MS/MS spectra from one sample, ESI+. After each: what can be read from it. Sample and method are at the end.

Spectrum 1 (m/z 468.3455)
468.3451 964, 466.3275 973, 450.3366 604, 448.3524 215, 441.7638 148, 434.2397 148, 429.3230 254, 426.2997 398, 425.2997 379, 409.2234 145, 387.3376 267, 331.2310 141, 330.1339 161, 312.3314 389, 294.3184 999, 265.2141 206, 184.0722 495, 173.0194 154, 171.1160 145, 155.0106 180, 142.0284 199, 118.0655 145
The ion is C23H51NO6P+. A better scan would help confirm this. Retention time: 8.3 min.

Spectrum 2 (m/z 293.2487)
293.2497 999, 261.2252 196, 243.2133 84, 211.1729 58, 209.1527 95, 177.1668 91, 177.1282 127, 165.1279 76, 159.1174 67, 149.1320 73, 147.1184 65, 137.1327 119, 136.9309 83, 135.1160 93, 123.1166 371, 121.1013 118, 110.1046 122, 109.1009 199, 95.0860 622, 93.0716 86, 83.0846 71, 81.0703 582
A weak lead: FA 18:3 methyl ester, C19H32O2, [M+H]+. Confidence 0.51. Retention time: 8.4 min.
Fragment ions: m/z 81.0703 C6H9+; m/z 83.0846 C6H11+; m/z 93.0716 C7H9+; m/z 95.0860 C7H11+; m/z 109.1009 C8H13+; m/z 121.1013 C9H13+; m/z 123.1166 C9H15+; m/z 137.1327 C10H17+; m/z 147.1184 C11H15+; m/z 149.1320 C11H17+; m/z 159.1174 C12H15+; m/z 165.1279 C11H17O+; m/z 177.1282 C12H17O+; m/z 243.2133 C18H27+ (CH6O2 lost); m/z 261.2252 C18H29O+ (CH4O lost); m/z 293.2497 precursor

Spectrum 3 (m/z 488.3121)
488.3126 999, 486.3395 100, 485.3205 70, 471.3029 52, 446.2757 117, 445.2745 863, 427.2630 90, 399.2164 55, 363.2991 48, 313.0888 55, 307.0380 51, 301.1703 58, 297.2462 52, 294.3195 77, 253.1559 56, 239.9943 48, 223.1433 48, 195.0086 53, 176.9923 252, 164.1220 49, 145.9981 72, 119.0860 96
A weak lead: LPE O-18:1, C23H48NO6P, [M+Na]+. Confidence 0.58. Retention time: 8.4 min.
Fragment ions: m/z 119.0860 C9H11+; m/z 145.9981 C2H6NNaO3P+; m/z 176.9923 C3H7NaO5P+; m/z 294.3195 C20H40N+; m/z 297.2462 C18H33O3+; m/z 427.2630 C21H41NaO5P+ (C2H7NO lost); m/z 445.2745 C21H43NaO6P+ (C2H5N lost); m/z 488.3126 precursor

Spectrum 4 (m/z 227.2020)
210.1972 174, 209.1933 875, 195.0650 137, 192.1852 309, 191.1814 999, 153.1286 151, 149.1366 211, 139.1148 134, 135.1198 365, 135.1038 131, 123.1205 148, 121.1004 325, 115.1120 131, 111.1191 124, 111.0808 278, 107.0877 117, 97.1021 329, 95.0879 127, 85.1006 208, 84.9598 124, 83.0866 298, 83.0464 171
The ion is C14H27O2+. A better scan would help confirm this. Retention time: 8.4 min.

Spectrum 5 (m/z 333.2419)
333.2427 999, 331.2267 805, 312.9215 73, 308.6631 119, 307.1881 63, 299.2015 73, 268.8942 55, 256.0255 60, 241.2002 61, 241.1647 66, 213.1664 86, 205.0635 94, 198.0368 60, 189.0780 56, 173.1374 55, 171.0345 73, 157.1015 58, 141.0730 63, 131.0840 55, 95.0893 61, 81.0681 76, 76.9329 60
Best ion formula, uncertain: C21H33O3+. This ion alone may not settle the call. Retention time: 8.4 min.

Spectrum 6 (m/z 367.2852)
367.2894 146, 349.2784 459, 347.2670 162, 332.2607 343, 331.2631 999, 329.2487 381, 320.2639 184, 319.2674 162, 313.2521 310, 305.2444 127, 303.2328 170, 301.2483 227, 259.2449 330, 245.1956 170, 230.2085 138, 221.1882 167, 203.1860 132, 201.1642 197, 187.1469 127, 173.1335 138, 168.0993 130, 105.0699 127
The ion is C22H39O4+. Retention time: 8.4 min.

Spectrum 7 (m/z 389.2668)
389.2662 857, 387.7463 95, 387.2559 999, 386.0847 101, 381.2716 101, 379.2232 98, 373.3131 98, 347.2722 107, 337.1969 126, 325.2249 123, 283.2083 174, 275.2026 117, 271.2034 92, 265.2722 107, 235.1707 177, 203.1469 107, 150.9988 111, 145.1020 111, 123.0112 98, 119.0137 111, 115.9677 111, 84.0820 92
The ion is C22H38NaO4+. This ion alone may not settle the call. Retention time: 8.4 min.

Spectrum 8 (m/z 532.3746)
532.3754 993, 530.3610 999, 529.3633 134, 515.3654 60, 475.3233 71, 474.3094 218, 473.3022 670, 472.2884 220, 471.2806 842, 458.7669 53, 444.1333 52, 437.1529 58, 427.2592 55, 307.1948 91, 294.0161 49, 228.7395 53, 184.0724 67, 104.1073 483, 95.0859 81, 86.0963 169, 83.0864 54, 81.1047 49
The ion is C26H56NNaO6P+. Retention time: 8.5 min.

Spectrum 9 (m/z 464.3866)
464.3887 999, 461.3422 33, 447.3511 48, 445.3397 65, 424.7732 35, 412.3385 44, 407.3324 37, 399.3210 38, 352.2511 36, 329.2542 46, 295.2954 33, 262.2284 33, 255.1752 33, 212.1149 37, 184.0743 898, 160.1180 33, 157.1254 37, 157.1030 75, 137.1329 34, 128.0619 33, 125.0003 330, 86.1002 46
Likely formula C25H54NO4P ([M+H]+, ion C25H55NO4P+). A better scan would help confirm this. Confidence 0.86. Retention time: 8.5 min.
Fragment ions: m/z 125.0003 C2H6O4P+; m/z 157.1030 C12H13+; m/z 184.0743 C5H15NO4P+; m/z 407.3324 C22H48O4P+ (C3H7N lost); m/z 464.3887 precursor
Candidates, with the chance of each: CC(C)CCCC(C)CCCC(C)CCCC(C)CCOP(=O)([O-])OCC[N+](C)(C)C as [M+H]+ 0.10; 2-[hydroxy(icosoxy)phosphoryl]oxyethyl-trimethylazanium, CCCCCCCCCCCCCCCCCCCCOP(=O)(O)OCC[N+](C)(C)C as [M+H]+ 0.03; something else 0.87

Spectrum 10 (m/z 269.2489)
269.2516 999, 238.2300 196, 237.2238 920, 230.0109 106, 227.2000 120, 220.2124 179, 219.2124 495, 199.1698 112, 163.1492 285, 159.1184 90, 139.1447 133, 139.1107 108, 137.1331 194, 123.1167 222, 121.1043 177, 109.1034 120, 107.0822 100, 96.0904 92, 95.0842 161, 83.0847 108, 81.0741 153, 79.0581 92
Likely formula C17H32O2 ([M+H]+, ion C17H33O2+). A better scan would help confirm this. Confidence 0.72. Retention time: 8.6 min.
Fragment ions: m/z 83.0847 C6H11+; m/z 123.1167 C9H15+; m/z 137.1331 C10H17+; m/z 199.1698 C12H23O2+ (C5H10 lost); m/z 219.2124 C16H27+ (CH6O2 lost); m/z 227.2000 C14H27O2+ (C3H6 lost); m/z 237.2238 C16H29O+ (CH4O lost); m/z 269.2516 precursor

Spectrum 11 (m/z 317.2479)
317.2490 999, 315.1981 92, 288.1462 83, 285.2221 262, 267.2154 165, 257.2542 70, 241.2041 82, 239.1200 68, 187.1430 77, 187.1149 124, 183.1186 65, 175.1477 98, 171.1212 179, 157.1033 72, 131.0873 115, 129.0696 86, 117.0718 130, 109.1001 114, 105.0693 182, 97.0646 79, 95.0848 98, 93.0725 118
Best ion formula, uncertain: C21H33O2+. Retention time: 8.6 min.

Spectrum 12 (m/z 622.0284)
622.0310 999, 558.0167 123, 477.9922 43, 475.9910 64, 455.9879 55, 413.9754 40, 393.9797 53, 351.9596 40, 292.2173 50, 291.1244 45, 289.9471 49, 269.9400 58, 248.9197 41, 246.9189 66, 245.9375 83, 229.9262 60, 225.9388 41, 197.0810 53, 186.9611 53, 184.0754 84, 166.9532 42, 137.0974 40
Neutral losses: CH2O2 + H2O to 558.0167. No formula scored well. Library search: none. Retention time: 8.6 min.

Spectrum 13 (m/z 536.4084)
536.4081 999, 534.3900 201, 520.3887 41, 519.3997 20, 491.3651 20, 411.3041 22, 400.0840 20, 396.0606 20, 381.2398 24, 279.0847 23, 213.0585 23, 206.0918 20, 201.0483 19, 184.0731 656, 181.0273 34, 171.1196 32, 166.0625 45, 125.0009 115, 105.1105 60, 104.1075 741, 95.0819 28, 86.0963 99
A weak lead: LPC O-20:1, C28H58NO6P, [M+H]+. Confidence 0.53. Retention time: 8.6 min.
Fragment ions: m/z 86.0963 C5H12N+; m/z 104.1075 C5H14NO+; m/z 125.0009 C2H6O4P+; m/z 166.0625 C5H13NO3P+; m/z 181.0273 C5H10O5P+; m/z 184.0731 C5H15NO4P+; m/z 536.4081 precursor

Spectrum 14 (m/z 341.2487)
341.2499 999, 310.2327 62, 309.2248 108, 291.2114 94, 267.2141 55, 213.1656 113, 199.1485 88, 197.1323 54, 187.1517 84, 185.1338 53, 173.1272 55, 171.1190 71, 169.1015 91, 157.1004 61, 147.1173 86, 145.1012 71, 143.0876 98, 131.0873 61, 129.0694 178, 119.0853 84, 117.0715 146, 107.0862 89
A weak lead: FA 22:6;O methyl ester, C23H34O3, [M+H-H2O]+. Confidence 0.54. Retention time: 8.6 min.
Fragment ions: m/z 107.0862 C8H11+; m/z 117.0715 C9H9+; m/z 119.0853 C9H11+; m/z 129.0694 C10H9+; m/z 131.0873 C10H11+; m/z 143.0876 C11H11+; m/z 145.1012 C11H13+; m/z 147.1173 C11H15+; m/z 169.1015 C13H13+; m/z 171.1190 C13H15+; m/z 185.1338 C14H17+; m/z 197.1323 C15H17+; m/z 199.1485 C15H19+; m/z 213.1656 C16H21+; m/z 267.2141 C20H27+ (C3H6O2 lost); m/z 291.2114 C22H27+ (CH6O2 lost); m/z 309.2248 C22H29O+ (CH4O lost); m/z 341.2499 precursor

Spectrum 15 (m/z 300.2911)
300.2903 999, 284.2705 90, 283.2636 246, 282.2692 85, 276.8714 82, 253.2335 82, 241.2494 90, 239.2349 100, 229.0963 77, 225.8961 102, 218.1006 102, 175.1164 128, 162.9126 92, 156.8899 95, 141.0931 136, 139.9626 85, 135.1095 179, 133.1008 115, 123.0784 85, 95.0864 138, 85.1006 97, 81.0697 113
The ion is C18H38NO2+. Retention time: 8.7 min.

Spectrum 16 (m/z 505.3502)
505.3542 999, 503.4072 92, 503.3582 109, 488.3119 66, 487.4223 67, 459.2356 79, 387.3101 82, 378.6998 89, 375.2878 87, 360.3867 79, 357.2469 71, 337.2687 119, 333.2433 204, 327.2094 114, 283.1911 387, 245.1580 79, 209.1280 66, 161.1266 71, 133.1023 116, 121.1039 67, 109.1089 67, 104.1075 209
Best ion formula, uncertain: C28H50NaO6+. A better scan would help confirm this. Retention time: 8.7 min.

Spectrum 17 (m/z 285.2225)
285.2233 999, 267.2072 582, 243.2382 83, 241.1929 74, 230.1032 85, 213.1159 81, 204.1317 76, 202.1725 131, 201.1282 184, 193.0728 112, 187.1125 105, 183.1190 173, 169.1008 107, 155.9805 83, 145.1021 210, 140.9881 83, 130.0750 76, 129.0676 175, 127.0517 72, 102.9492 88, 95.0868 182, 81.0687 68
Best ion formula, uncertain: C20H29O+. Retention time: 8.8 min.

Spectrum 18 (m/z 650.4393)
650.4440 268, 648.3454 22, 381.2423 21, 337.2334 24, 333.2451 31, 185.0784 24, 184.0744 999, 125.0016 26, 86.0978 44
A weak lead: PC 25:1;O, C33H64NO9P, [M+H]+. Confidence 0.52. Retention time: 8.8 min.
Fragment ions: m/z 86.0978 C5H12N+; m/z 184.0744 C5H15NO4P+; m/z 650.4440 precursor

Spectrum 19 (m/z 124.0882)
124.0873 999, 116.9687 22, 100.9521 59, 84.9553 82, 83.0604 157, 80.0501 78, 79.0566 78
The ion is C6H10N3+. A better scan would help confirm this. Retention time: 8.8 min.

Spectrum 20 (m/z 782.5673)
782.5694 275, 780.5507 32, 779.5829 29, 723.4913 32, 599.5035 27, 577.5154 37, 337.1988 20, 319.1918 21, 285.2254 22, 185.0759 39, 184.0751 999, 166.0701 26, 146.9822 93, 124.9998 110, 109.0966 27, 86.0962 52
Best ion formula, uncertain: C42H82NNaO8P+. Class: Glycerophospholipids. A better scan would help confirm this. Confidence 0.87. Retention time: 8.9 min.
Fragment ions: m/z 86.0962 C5H12N+; m/z 146.9822 C2H5NaO4P+; m/z 782.5694 precursor

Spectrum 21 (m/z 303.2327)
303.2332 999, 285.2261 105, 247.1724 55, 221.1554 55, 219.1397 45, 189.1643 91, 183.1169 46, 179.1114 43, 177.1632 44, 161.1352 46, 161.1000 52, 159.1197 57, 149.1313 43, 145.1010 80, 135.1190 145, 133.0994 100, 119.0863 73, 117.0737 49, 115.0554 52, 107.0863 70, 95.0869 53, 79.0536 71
The ion is C20H31O2+. Retention time: 9.0 min.

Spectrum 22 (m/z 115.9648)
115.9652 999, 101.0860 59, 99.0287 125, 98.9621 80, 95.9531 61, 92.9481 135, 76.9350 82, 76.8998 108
Likely inorganic or metal-containing ion. A better scan would help confirm this. Confidence 0.72. Retention time: 9.0 min.

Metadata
Sample origin: Homo sapiens
Acquired on: maXis 4G
Study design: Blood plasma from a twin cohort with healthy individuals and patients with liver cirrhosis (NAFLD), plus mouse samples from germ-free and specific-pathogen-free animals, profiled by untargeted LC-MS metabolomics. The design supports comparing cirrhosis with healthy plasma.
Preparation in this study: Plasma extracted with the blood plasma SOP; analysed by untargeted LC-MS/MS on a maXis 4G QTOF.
Sample: clinical group: healthy; material: blood plasma
Data set: Nobel twin study blood plasma
